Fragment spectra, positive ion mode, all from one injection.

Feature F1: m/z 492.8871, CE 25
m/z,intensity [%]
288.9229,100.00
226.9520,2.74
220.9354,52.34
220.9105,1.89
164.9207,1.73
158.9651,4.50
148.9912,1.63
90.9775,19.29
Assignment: Reads as inorganic or metal-containing ion. Elutes at 20.7 min.

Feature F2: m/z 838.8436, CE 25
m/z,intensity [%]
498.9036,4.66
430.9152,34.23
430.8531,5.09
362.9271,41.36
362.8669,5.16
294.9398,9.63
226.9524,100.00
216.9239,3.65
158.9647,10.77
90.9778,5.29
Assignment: Reads as salt cluster ion (C12H8O20F6Na11+). Elutes at 20.7 min.

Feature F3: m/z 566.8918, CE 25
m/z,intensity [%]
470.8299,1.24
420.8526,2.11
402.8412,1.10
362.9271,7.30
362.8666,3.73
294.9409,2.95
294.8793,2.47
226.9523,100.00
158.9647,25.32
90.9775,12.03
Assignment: Reads as inorganic or metal-containing ion. Elutes at 20.7 min.

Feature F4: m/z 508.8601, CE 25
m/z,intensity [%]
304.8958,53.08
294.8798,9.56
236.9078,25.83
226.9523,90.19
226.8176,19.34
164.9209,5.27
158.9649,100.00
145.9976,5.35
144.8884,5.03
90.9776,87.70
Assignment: Reads as inorganic or metal-containing ion. Elutes at 20.7 min.

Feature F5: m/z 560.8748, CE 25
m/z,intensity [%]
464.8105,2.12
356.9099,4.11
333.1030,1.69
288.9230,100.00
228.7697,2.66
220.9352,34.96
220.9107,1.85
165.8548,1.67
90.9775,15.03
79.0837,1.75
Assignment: Reads as inorganic or metal-containing ion. Elutes at 20.7 min.

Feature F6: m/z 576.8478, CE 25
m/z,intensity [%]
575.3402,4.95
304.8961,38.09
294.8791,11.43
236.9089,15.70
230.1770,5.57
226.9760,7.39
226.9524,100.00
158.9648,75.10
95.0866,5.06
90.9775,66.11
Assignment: Reads as inorganic or metal-containing ion. Elutes at 20.8 min.

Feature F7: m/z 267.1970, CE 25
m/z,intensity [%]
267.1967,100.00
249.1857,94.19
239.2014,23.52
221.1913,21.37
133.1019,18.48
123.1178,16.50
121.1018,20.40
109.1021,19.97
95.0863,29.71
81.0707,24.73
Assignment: The ion is C16H27O3+. Elutes at 20.8 min.
Assigned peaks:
267.1967 = precursor
221.1913 = C15H25O+
133.1019 = C10H13+
123.1178 = C9H15+
121.1018 = C9H13+
109.1021 = C8H13+
95.0863 = C7H11+
81.0707 = C6H9+

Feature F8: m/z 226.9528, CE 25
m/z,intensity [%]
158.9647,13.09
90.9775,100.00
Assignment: Reads as salt cluster ion (C3HO4F3Na3+). Elutes at 20.8 min.

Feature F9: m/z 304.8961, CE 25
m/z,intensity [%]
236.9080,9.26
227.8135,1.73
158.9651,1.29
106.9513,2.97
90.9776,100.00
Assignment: Reads as inorganic or metal-containing ion. This scan alone may not settle the call. Elutes at 20.8 min.

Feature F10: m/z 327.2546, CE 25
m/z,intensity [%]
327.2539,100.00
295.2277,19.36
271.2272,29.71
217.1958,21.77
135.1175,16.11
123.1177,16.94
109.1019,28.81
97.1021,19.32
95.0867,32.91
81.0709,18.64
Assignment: The ion is C19H35O4+. This scan alone may not settle the call. Elutes at 20.8 min.
Assigned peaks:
327.2539 = precursor
135.1175 = C10H15+
123.1177 = C9H15+
109.1019 = C8H13+
97.1021 = C7H13+
95.0867 = C7H11+
81.0709 = C6H9+

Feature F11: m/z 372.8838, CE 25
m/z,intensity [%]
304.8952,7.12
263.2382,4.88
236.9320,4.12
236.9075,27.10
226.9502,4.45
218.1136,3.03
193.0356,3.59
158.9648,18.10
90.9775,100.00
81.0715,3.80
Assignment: Reads as inorganic or metal-containing ion. Elutes at 20.8 min.

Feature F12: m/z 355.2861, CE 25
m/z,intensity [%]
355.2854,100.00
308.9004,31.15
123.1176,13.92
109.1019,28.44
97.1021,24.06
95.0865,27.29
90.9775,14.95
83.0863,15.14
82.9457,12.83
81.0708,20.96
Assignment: The ion is C21H39O4+. Possibly formed in the source. Elutes at 20.8 min.
Assigned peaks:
355.2854 = precursor
123.1176 = C9H15+
109.1019 = C8H13+
97.1021 = C7H13+
95.0865 = C7H11+
83.0863 = C6H11+
81.0708 = C6H9+

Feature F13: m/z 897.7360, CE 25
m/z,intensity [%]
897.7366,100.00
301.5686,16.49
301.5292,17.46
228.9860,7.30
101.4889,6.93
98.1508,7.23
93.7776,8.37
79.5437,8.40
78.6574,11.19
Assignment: The ion is C55H102KO6+. This ion alone may not settle the call. Elutes at 20.9 min.

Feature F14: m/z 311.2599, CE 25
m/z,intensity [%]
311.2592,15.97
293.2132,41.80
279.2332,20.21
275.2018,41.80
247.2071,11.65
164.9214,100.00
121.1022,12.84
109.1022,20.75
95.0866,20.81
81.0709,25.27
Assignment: Ion formula probably C19H35O3+. This spectrum alone may not be enough to confirm it. Some main peaks are unassigned, so the spectrum may be mixed. The spectrum may be mixed. Elutes at 21.0 min.

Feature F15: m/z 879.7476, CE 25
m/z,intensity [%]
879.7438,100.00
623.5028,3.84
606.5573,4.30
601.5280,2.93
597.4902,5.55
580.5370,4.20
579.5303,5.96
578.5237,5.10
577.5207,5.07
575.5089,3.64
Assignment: The ion is C55H100NaO6+. This scan alone may not settle the call. Elutes at 21.0 min.

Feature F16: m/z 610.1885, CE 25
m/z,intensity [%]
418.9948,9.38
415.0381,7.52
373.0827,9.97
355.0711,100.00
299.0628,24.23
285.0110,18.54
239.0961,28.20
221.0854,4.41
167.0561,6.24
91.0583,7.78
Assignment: Reads as siloxane background ion. Elutes at 21.1 min.

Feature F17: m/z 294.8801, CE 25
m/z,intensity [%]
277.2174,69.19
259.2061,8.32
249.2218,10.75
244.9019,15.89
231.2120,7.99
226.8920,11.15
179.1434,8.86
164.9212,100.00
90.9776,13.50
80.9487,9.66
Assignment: No confident formula. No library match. The spectrum may be mixed. Elutes at 21.1 min.

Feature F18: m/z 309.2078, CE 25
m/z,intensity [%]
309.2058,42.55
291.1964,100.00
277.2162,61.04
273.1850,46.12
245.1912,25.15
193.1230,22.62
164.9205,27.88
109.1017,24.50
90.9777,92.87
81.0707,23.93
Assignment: The ion is C18H29O4+. This ion alone may not settle the call. The spectrum may be mixed. Elutes at 21.2 min.

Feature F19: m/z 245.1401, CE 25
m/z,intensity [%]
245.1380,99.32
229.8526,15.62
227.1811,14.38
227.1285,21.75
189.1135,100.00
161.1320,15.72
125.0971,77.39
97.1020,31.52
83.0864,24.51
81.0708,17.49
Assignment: Losses from the precursor: C6H10O5 to 83.0864. Candidate ion formulas, none certain: C12H21O5+, score 0.85. The first would be C12H20O5 as [M+H]+. Under C12H21O5+: assigned ions: 189.1135 C9H17O4+, 125.0971 C8H13O+, 97.1020 C7H13+, 83.0864 C6H11+, 81.0708 C6H9+. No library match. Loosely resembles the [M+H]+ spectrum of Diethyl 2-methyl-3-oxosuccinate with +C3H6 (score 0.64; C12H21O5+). Elutes at 21.2 min.

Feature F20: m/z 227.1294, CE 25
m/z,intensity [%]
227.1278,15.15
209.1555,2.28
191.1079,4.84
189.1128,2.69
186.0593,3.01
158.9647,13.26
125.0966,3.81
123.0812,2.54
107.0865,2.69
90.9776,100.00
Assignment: Ion formula probably C12H19O4+. Possibly formed in the source. Some main peaks are unassigned, so the spectrum may be mixed. The spectrum may be mixed. Elutes at 21.2 min.

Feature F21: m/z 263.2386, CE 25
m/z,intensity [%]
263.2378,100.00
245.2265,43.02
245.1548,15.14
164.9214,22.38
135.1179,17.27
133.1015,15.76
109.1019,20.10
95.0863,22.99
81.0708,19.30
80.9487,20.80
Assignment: The ion is C18H31O+. The spectrum may be mixed. Elutes at 21.2 min.
Assigned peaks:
263.2378 = precursor
135.1179 = C10H15+
133.1015 = C10H13+
109.1019 = C8H13+
95.0863 = C7H11+
81.0708 = C6H9+

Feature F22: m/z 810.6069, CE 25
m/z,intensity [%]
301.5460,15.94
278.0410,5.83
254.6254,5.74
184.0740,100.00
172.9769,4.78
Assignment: [M+H]+ of PC 38:4, C46H84NO8P. This scan alone may not settle the call. Elutes at 21.2 min.
Assigned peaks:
184.0740 = C5H15NO4P+

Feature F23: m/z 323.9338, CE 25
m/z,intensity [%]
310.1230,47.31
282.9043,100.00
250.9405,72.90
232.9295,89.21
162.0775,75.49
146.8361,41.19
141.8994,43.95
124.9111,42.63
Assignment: Reads as inorganic or metal-containing ion. Elutes at 21.3 min.

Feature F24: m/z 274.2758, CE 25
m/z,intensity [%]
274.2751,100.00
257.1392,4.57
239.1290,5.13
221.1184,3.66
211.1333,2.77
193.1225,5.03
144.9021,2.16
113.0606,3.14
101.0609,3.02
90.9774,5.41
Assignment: Ion formula probably C16H36NO2+. The spectrum may be mixed. Elutes at 21.3 min.

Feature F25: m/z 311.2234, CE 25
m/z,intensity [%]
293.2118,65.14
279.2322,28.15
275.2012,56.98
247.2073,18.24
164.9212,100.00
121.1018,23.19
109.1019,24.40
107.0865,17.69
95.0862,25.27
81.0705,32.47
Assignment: The ion is C18H31O4+. The spectrum may be mixed. Elutes at 21.4 min.

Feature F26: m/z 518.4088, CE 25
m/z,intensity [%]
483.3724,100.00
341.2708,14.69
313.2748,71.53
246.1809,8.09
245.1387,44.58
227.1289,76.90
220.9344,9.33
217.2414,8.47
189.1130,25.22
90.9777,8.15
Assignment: Ion formula probably C28H56NO7+. Elutes at 21.4 min.
Assigned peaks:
483.3724 = C28H51O6+
341.2708 = C20H37O4+
227.1289 = C12H19O4+
189.1130 = C9H17O4+

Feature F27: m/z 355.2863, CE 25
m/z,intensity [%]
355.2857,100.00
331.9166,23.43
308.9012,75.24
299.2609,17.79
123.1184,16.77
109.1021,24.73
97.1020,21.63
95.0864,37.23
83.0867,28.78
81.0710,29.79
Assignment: The ion is C21H39O4+. Elutes at 21.4 min.
Assigned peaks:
355.2857 = precursor
299.2609 = C18H35O3+
123.1184 = C9H15+
109.1021 = C8H13+
97.1020 = C7H13+
95.0864 = C7H11+
83.0867 = C6H11+
81.0710 = C6H9+

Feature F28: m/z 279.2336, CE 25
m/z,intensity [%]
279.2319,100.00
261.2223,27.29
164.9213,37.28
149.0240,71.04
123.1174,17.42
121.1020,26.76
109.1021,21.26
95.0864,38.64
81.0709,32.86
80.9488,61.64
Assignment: The ion is C18H31O2+. Likely class: Fatty Acyls. The spectrum may be mixed. Elutes at 21.5 min.
Assigned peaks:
279.2319 = precursor
123.1174 = C9H15+
121.1020 = C9H13+
109.1021 = C8H13+
95.0864 = C7H11+
81.0709 = C6H9+

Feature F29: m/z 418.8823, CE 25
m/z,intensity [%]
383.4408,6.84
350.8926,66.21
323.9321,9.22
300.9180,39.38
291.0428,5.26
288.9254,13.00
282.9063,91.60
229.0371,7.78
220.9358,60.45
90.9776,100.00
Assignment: Reads as inorganic or metal-containing ion. Elutes at 21.5 min.

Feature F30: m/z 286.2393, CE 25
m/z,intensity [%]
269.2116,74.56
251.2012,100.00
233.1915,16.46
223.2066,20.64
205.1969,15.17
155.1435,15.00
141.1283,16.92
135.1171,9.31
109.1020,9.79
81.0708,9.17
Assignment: C16H32NO3+; most likely C16H28O3 as [M+NH4]+. No structure assigned. Elutes at 21.5 min.

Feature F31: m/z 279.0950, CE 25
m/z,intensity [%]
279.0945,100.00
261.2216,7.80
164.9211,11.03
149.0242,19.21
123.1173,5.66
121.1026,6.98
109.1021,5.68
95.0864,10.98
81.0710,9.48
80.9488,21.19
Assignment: Small ions: 95.0864 C7H11+, 81.0710 C6H9+. No confident formula. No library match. The spectrum may be mixed. Elutes at 21.5 min.

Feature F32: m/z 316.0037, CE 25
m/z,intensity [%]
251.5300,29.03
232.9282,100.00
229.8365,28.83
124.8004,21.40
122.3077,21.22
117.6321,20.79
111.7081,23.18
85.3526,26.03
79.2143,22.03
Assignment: Reads as inorganic or metal-containing ion. This scan alone may not settle the call. Elutes at 21.6 min.

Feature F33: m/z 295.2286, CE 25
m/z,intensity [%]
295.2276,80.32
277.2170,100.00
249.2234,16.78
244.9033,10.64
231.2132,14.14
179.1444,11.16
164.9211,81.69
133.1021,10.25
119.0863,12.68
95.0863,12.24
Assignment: C18H31O3+; most likely C18H30O3 as [M+H]+. No structure assigned. Elutes at 21.6 min.

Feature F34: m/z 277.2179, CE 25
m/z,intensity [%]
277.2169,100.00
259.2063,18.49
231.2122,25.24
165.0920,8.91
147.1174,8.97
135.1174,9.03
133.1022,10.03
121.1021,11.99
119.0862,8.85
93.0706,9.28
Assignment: Losses from the precursor: CH2O2 to 231.2122. Small ions: 135.1174 C10H15+, 133.1022 C10H13+, 121.1021 C9H13+, 119.0862 C9H11+, 93.0706 C7H9+. No confident formula. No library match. Elutes at 21.6 min.

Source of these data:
Organism or sample type: Mus musculus
Acquired on: Thermo Q Exactive Plus Orbitrap
This injection: time: 16 weeks; method: positive mode, reversed phase C18; genotype: wild type; treatment: normal diet; material: liver; chromatography: Reversed phase; ACQUITY UPLC CSH C18 (100 x 2.1mm,1.7um)
Data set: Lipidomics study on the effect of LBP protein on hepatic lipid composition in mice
